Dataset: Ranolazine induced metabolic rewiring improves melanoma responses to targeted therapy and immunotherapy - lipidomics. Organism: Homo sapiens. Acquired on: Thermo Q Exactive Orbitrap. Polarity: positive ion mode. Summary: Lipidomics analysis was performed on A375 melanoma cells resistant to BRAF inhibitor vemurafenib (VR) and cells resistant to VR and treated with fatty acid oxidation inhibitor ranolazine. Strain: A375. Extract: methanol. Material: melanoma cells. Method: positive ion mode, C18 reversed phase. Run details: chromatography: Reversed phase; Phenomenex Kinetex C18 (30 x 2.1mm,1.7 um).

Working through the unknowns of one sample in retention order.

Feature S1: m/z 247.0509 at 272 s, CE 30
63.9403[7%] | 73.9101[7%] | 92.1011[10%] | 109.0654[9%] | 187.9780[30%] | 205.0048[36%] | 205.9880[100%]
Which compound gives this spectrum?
Likely inorganic or metal-containing ion. (p = 0.80) The spectrum may be mixed.

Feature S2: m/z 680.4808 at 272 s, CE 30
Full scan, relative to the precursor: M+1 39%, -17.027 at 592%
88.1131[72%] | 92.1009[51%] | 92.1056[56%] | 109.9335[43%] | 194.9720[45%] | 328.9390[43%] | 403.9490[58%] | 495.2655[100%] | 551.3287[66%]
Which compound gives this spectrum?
Composition C42H67NO4P+; not identified further. Another ion of the same compound would help confirm this.

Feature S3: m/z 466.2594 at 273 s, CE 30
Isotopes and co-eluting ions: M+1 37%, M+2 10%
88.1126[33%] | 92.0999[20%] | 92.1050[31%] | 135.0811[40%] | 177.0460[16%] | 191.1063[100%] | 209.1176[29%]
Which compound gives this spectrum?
Composition C28H36NO5+; not identified further. This scan alone may not settle the call.

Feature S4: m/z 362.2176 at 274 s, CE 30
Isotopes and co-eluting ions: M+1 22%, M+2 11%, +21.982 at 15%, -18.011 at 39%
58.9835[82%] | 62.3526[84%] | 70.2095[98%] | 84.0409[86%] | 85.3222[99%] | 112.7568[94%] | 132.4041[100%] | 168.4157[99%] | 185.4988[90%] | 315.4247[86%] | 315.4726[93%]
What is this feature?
Best ion formula, uncertain: C17H32NO7+. This scan alone may not settle the call. Much of the strong signal is not assigned to this ion.

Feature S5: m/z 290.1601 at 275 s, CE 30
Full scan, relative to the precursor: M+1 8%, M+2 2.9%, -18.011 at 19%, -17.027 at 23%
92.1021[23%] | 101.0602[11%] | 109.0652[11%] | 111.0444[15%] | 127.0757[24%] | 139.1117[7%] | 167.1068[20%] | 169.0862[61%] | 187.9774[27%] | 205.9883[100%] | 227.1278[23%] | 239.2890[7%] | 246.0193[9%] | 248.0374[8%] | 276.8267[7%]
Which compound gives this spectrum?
Best ion formula, uncertain: C13H24NO6+. This spectrum alone may not be enough to confirm it.

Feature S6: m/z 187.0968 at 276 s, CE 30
81.0705[57%] C6H9+ loss of C3H6O4 | 92.1037[53%] | 97.0643[23%] | 99.0809[61%] C6H11O+ loss of C3H4O3 | 109.0651[95%] C7H9O+ loss of C2H6O3 | 127.0757[72%] C7H11O2+ loss of C2H4O2 | 141.0908[32%] C8H13O2+ loss of CH2O2 | 145.0982[100%] | 159.1189[25%]
What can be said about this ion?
Best ion formula, uncertain: C9H15O4+. (p = 0.57) The spectrum may be mixed.

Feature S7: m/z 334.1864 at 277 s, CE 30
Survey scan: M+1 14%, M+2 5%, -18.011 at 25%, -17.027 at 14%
52.0084[32%] | 60.0010[36%] | 85.1153[35%] | 88.1126[44%] | 92.1034[39%] | 95.0861[42%] C7H11+ | 97.0655[100%] C6H9O+ | 101.0602[55%] C5H9O2+ | 113.0606[82%] C6H9O2+ | 118.0055[32%] | 122.9841[38%] | 123.0809[37%] C8H11O+ | 131.0705[59%] C6H11O3+ | 169.0855[37%] | 206.2096[32%]
Identity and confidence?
Best ion formula, uncertain: C15H28NO7+. This scan alone may not settle the call. (p = 0.77)

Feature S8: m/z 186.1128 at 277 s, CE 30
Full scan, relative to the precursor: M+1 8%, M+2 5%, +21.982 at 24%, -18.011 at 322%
75.8895[38%] | 109.0654[57%] C7H9O+ loss of C2H7NO2 | 168.1021[100%] C9H14NO2+ loss of H2O | 186.1127[89%] C9H16NO3+ (precursor)
Identity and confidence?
Ion C9H16NO3+, likely [M+H]+ of C9H15NO3; structure open. (p = 0.71).
Ranked candidates for C9H15NO3 [M+H]+: Ecgonine, CN1C2CCC1C(C(=O)O)C(O)C2: 0.36; CNCC(O)C1=CC(O)=C(O)CC1: 0.07; other: 0.57

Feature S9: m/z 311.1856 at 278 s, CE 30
69.0707[75%] C5H9+ | 95.0859[52%] C7H11+ | 97.0651[49%] C6H9O+ | 99.0445[48%] C5H7O2+ | 109.1018[38%] C8H13+ | 123.0811[100%] C8H11O+ loss of C9H16O4 | 123.1168[71%] C9H15+ loss of C8H12O5 | 139.0758[38%] C8H11O2+ loss of C9H16O3 | 157.9250[47%] | 192.9984[44%] | 305.0643[55%]
What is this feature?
Best ion formula, uncertain: C17H27O5+. This spectrum alone may not be enough to confirm it. (p = 0.82) The spectrum may be mixed.

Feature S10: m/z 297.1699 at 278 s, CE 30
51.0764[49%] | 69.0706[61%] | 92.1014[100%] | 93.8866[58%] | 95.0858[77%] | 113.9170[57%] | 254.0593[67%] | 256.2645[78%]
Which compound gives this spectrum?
Composition C16H25O5+; not identified further. Another ion of the same compound would help confirm this. Much of the strong signal is not assigned to this ion. The spectrum may be mixed.

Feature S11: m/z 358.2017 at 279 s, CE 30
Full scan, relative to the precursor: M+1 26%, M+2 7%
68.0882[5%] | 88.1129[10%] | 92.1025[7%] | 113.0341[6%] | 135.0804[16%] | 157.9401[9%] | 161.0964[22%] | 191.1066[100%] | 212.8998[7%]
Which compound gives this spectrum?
Composition C21H28NO4+; not identified further. This scan alone may not settle the call.

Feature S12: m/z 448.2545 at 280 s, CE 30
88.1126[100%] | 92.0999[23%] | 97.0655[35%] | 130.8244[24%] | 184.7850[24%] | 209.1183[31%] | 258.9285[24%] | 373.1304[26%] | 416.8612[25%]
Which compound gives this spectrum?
Tentative formulas, best first: C21H38NO9+ (42% of fragment height). Fragments with one fitting formula: 97.0655 C6H9O+, 88.1126 C5H14N+. The spectrum may be mixed.

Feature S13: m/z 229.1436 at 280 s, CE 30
92.1044[44%] | 109.0651[100%] C7H9O+ loss of C5H12O3 | 123.0807[45%] C8H11O+ loss of C4H10O3 | 123.1176[44%] C9H15+ loss of C3H6O4 | 151.0751[43%] | 169.0859[40%] C9H13O3+ loss of C3H8O
What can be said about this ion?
Ion C12H21O4+, likely [M+H]+ of C12H20O4; structure open. (p = 0.72) The spectrum may be mixed.

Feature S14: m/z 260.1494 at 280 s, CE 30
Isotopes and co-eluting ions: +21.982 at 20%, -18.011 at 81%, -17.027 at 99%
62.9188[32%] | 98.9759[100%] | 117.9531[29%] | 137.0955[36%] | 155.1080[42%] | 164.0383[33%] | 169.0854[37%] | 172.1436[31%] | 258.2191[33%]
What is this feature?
Best ion formula, uncertain: C12H22NO5+. Much of the strong signal is not assigned to this ion.

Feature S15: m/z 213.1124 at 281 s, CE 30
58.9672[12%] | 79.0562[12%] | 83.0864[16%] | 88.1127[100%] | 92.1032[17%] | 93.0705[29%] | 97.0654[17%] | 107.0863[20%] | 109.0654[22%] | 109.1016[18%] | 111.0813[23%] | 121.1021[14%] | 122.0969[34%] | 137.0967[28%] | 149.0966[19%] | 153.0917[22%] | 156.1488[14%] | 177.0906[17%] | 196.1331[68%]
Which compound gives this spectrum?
Best ion formula, uncertain: C11H17O4+. This spectrum alone may not be enough to confirm it. The spectrum may be mixed.
